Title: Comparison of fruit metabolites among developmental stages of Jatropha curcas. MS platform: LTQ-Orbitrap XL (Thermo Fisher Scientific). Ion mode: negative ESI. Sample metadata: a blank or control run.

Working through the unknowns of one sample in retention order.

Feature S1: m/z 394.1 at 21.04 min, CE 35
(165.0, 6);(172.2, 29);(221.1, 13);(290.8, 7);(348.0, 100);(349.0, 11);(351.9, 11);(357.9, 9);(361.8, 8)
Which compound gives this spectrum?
Best ion formula, uncertain: C17H20N3O6S-. Another ion of the same compound would help confirm this.

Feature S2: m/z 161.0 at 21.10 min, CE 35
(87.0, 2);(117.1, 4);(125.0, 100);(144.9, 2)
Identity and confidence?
Likely inorganic or metal-containing ion.

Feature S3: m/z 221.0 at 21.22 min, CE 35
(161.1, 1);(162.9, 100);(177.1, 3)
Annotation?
Ion formula C8H5Cl2O3-; adduct and structure open. The selected precursor is its M+2 isotope peak.

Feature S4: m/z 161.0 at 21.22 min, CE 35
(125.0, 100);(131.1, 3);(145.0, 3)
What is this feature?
Ion formula C6H3Cl2O-; adduct and structure open. Possibly formed in the source.

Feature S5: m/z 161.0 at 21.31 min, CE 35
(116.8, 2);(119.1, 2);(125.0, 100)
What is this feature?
Ion formula C6H3Cl2O-; adduct and structure open. Possibly formed in the source.

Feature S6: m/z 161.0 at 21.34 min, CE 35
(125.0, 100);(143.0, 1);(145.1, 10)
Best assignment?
Best ion formula, uncertain: C6H3Cl2O-. Possibly formed in the source.

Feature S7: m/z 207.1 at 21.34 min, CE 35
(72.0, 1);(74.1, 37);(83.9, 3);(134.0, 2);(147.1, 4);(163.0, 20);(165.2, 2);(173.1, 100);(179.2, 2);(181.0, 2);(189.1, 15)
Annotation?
Best ion formula, uncertain: C10H11N2OS-. Possibly formed in the source.

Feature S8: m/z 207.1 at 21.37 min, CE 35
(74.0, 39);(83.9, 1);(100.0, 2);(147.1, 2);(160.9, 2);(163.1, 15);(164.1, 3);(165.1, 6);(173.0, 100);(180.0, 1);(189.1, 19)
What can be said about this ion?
Best ion formula, uncertain: C10H11N2OS-. Possibly formed in the source.

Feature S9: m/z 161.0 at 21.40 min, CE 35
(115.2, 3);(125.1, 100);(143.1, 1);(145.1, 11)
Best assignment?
Best ion formula, uncertain: C6H3Cl2O-. Possibly formed in the source.

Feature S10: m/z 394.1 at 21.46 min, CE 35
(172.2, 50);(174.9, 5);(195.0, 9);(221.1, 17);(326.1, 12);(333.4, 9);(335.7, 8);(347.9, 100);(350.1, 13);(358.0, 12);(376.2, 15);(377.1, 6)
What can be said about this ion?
Best ion formula, uncertain: C17H20N3O6S-. Another ion of the same compound would help confirm this.

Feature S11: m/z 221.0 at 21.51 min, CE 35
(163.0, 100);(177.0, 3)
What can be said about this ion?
Best ion formula, uncertain: C8H5Cl2O3-. The selected precursor is its M+2 isotope peak.

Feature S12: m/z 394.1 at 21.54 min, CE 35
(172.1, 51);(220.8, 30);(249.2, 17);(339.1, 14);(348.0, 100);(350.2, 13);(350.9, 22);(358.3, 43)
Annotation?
Best ion formula, uncertain: C17H20N3O6S-. Another ion of the same compound would help confirm this.

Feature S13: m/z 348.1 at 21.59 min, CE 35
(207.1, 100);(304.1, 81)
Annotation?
Tentatively Ampicillin, CC1(C)SC2C(NC(=O)C(N)c3ccccc3)C(=O)N2C1C(=O)O or a related isomer (C16H19N3O4S, [M-H]-). This scan alone may not settle the call.
Structure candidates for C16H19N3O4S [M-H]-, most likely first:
  Ampicillin, CC1(C)SC2C(NC(=O)C(N)c3ccccc3)C(=O)N2C1C(=O)O, p=56%
  CC1(C)SC2CN(NC(=O)Cc3ccccc3)C(=O)N2C1C(=O)O, p=6%
  Penicillin T, CC1(C)SC2C(NC(=O)Cc3ccc(N)cc3)C(=O)N2C1C(=O)O, p=6%
  cephradine, CC1=C(C(=O)O)N2C(=O)C(NC(=O)C(N)C3=CCC=CC3)C2SC1, p=4%
  none of these, p=28%

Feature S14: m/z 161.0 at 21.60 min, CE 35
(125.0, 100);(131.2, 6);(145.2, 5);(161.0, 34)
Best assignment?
Best ion formula, uncertain: C6H3Cl2O-. Possibly formed in the source.

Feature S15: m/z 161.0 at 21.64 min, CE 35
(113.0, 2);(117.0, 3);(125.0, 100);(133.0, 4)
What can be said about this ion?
Best ion formula, uncertain: C6H3Cl2O-. Possibly formed in the source.

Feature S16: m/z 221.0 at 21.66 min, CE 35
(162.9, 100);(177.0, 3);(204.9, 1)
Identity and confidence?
Best ion formula, uncertain: C8H5Cl2O3-. The selected precursor is its M+2 isotope peak.

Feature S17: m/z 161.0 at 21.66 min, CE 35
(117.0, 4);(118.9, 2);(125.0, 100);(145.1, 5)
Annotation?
Best ion formula, uncertain: C6H3Cl2O-. Possibly formed in the source.

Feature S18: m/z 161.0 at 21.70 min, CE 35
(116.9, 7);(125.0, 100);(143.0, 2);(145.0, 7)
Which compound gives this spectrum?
Best ion formula, uncertain: C6H3Cl2O-. Possibly formed in the source.

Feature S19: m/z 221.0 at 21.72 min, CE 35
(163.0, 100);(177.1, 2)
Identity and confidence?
Best ion formula, uncertain: C8H5Cl2O3-. The selected precursor is its M+2 isotope peak.

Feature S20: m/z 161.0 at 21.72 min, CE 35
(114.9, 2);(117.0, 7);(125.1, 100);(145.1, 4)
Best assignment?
Best ion formula, uncertain: C6H3Cl2O-. Possibly formed in the source.

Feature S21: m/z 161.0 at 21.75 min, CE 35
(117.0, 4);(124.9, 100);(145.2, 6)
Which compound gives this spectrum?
Ion formula C6H3Cl2O-; adduct and structure open. Possibly formed in the source.

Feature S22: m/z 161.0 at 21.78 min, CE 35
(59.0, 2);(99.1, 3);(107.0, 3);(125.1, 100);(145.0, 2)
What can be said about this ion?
Ion formula C6H3Cl2O-; adduct and structure open. Possibly formed in the source.
